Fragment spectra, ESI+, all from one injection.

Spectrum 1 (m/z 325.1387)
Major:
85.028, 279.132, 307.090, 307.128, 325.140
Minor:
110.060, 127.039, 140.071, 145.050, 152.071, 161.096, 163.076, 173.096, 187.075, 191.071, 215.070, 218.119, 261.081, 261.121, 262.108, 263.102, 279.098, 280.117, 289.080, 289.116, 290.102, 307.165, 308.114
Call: By mass alone: 152.071 C8H10NO2+, 145.050 C6H9O4+, 140.071 C7H10NO2+, 127.039 C6H7O3+, 110.060 C6H8NO+, 85.028 C4H5O2+. tR 2.1 min.

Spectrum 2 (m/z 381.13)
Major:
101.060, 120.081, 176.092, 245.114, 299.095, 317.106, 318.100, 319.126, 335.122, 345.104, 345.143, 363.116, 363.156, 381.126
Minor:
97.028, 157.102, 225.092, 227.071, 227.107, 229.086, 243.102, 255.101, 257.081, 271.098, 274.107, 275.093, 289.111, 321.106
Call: By mass alone: 120.081 C8H10N+, 101.060 C5H9O2+, 97.028 C5H5O2+. Often a marker: 120.081 (phenylalanine immonium); isomers are possible. tR 2.1 min.

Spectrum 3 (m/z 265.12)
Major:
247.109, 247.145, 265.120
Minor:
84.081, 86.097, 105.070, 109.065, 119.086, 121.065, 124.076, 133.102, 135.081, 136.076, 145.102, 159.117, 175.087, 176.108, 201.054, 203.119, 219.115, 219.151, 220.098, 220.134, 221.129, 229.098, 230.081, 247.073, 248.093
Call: By mass alone: 119.086 C9H11+, 86.097 C5H12N+, 84.081 C5H10N+. Often a marker: 86.097 (leucine or isoleucine immonium), 84.081 (lysine or pipecolate immonium); isomers are possible. tR 2.1 min.

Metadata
Source given for the study: environmental samples
Instrument: Q Exactive
Preparation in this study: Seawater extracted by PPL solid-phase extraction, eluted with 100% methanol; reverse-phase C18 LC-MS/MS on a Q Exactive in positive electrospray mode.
Material: seawater dissolved organic matter
Method: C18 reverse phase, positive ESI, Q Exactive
Latitude and longitude as deposited: 34.85 N, 121.60 W
Extract: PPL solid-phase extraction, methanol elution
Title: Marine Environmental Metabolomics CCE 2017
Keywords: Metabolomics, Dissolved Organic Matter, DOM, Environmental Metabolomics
